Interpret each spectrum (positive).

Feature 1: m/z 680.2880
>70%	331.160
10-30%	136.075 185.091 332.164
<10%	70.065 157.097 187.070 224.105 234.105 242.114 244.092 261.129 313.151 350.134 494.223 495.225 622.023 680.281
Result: Ion formula probably C29H42N7O12+. Observed at 1.8 min.
Fragment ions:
- m/z 680.281 precursor
- m/z 187.070 C7H11N2O4+
- m/z 185.091 C8H13N2O3+
- m/z 157.097 C7H13N2O2+
- m/z 136.075 C8H10NO+

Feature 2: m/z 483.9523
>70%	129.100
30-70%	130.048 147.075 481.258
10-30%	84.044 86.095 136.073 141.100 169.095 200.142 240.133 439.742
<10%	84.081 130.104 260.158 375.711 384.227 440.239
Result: By mass alone: 147.075 C5H11N2O3+, 86.095 C5H12N+, 84.081 C5H10N+. Commonly read as 86.095 (leucine or isoleucine immonium), though other structures fit. No confident formula. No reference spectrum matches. Observed at 3.1 min.

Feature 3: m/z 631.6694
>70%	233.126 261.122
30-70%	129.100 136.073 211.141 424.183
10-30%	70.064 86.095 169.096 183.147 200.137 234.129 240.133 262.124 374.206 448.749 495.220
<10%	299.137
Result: By mass alone: 86.095 C5H12N+, 70.064 C4H8N+. No confident formula. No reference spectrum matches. Observed at 3.2 min.

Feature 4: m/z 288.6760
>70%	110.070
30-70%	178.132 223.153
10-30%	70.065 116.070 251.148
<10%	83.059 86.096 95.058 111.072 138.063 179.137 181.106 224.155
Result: By mass alone: 86.096 C5H12N+, 70.065 C4H8N+. No confident formula. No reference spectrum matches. Observed at 3.3 min.

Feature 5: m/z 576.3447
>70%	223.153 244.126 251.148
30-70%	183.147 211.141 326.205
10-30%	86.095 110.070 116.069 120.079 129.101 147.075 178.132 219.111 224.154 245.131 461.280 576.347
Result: By mass alone: 116.069 C5H10NO2+, 86.095 C5H12N+. Commonly read as 86.095 (leucine or isoleucine immonium), though other structures fit. No confident formula. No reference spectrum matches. Observed at 3.3 min.

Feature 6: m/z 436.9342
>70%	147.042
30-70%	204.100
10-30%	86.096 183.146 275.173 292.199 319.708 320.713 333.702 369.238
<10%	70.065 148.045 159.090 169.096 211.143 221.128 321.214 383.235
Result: By mass alone: 86.096 C5H12N+, 70.065 C4H8N+. No confident formula. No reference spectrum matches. Observed at 3.3 min.

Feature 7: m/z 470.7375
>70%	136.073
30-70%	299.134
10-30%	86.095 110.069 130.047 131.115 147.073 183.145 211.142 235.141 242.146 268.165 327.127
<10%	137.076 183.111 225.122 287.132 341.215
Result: By mass alone: 86.095 C5H12N+. Commonly read as 86.095 (leucine or isoleucine immonium), though other structures fit. No confident formula. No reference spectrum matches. Observed at 3.4 min.

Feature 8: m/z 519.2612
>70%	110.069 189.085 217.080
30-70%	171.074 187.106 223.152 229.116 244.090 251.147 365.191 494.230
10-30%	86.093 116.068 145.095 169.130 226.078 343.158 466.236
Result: No confident formula. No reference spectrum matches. Observed at 3.4 min.

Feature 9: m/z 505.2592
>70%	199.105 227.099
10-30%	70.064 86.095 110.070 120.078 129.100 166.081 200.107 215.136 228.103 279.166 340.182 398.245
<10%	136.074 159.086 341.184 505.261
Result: By mass alone: 86.095 C5H12N+, 70.064 C4H8N+. Commonly read as 86.095 (leucine or isoleucine immonium), 70.064 (proline immonium), though other structures fit. No confident formula. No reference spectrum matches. Observed at 3.5 min.

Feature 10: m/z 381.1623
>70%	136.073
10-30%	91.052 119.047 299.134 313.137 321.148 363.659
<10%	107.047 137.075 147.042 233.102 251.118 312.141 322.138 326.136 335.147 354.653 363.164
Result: Ion formula probably C18H25N2O7+. Observed at 3.6 min.
Fragment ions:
- m/z 313.137 C14H21N2O6+ loss of C4H4O
- m/z 312.141 C15H22NO6+ loss of C3H3NO
- m/z 251.118 C16H15N2O+
- m/z 233.102 C10H17O6+

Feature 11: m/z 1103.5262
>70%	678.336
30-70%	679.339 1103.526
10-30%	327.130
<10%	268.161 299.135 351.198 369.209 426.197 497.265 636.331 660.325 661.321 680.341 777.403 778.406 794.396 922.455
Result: Ion formula probably C54H75N10O15+. Observed at 3.6 min.

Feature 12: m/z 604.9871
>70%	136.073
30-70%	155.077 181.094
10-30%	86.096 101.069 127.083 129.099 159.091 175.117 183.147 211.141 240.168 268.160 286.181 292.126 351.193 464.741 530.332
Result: By mass alone: 101.069 C4H9N2O+, 86.096 C5H12N+. No confident formula. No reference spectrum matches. Observed at 3.7 min.

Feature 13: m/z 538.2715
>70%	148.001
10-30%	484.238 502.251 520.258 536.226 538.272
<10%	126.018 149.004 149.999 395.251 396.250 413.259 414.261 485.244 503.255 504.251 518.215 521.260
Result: Precursor loses H2O to 520.258, 2 H2O to 502.251, 3 H2O to 484.238. No confident formula. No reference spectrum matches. Observed at 4.0 min.

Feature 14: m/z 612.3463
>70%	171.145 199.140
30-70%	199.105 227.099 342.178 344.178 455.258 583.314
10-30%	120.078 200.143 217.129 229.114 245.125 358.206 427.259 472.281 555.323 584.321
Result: No confident formula. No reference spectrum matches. Observed at 4.3 min.

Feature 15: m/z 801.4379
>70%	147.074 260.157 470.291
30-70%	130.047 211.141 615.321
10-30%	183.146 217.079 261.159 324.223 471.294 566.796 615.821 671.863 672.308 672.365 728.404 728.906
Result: No confident formula. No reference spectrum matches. Observed at 4.3 min.

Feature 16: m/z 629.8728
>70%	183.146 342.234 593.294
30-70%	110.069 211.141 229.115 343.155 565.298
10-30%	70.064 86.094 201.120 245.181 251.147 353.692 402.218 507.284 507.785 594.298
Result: By mass alone: 70.064 C4H8N+. Commonly read as 70.064 (proline immonium), though other structures fit. No confident formula. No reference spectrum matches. Observed at 4.5 min.

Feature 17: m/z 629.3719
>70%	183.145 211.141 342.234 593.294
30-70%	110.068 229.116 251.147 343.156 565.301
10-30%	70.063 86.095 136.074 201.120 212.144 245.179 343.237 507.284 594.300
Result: By mass alone: 86.095 C5H12N+. Commonly read as 86.095 (leucine or isoleucine immonium), though other structures fit. No confident formula. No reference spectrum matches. Observed at 4.5 min.

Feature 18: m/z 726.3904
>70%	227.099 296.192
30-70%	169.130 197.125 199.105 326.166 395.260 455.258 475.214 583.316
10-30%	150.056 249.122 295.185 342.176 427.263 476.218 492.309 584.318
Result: No confident formula. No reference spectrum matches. Observed at 4.5 min.

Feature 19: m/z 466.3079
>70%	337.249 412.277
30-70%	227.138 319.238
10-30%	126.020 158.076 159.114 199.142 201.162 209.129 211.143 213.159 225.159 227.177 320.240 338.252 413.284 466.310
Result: Precursor loses 3 H2O to 412.277. Ranked ion formulas (unconfirmed): C25H44N3O3S+, score 0.10. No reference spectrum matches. Observed at 4.8 min.

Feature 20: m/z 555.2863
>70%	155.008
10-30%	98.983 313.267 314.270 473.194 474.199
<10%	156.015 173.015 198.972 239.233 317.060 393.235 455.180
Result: Ion formula probably C25H48O11P+. Much of the strong signal is not assigned to this ion. Observed at 6.3 min.

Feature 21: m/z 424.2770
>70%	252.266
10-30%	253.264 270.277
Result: Tentatively the lipid LPE O-15:1 (C20H42NO6P, [M+H]+). Observed at 6.3 min.
Fragment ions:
- m/z 270.277 C17H36NO+
- m/z 252.266 C17H34N+

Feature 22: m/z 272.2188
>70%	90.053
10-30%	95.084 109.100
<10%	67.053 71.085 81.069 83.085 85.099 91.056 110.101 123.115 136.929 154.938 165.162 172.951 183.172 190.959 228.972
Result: Ion formula probably C15H30NO3+. A better scan would help confirm this. Observed at 6.4 min.
Fragment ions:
- m/z 183.172 C12H23O+ loss of C3H7NO2
- m/z 109.100 C8H13+
- m/z 95.084 C7H11+
- m/z 90.053 C3H8NO2+
- m/z 85.099 C6H13+
- m/z 81.069 C6H9+
Candidates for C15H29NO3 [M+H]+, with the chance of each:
- 2-(dodecanoylamino)propanoic acid, CCCCCCCCCCCC(=O)NC(C)C(=O)O (0.22)
- N-Dodecanoyl-N-methylglycine, CCCCCCCCCCCC(=O)N(C)CC(=O)O (0.09)
- something else (0.69)

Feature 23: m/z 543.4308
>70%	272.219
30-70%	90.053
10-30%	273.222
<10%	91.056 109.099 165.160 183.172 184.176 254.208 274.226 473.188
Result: Ion formula probably C30H59N2O6+. A better scan would help confirm this. Observed at 6.4 min.
Fragment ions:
- m/z 272.219 C15H30NO3+
- m/z 90.053 C3H8NO2+

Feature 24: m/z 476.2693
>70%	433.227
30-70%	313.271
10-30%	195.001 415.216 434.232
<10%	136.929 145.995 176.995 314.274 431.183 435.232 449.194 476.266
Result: Tentatively the lipid LPE 16:0 (C21H44NO7P, [M+Na]+). Observed at 6.5 min.
Fragment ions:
- m/z 433.227 C19H39NaO7P+ loss of C2H5N
- m/z 313.271 C19H37O3+
- m/z 195.001 C3H9NaO6P+

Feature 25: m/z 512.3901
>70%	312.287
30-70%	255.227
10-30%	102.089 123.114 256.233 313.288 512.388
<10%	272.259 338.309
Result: Ion formula probably C29H54NO6+. A better scan would help confirm this. Observed at 6.9 min.
Fragment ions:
- m/z 512.388 precursor
- m/z 312.287 C19H38NO2+
- m/z 272.259 C16H34NO2+
- m/z 102.089 C5H12NO+
Candidates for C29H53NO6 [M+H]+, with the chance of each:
- CCCCCCCCCCCCCC(=O)OCCN1C(C)(C)CC(OC(=O)CCC(=O)O)CC1(C)C (in silico) (0.11)
- something else (0.89)

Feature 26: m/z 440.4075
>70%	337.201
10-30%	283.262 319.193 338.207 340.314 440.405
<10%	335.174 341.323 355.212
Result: Ion formula probably C27H54NO3+. A better scan would help confirm this. Much of the strong signal is not assigned to this ion. Observed at 7.5 min.

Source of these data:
Source: Mus musculus
Acquired on: impact
Method: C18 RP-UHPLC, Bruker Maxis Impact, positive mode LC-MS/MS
Keywords: GNPS, Metabolomics, mus musculus
Accession: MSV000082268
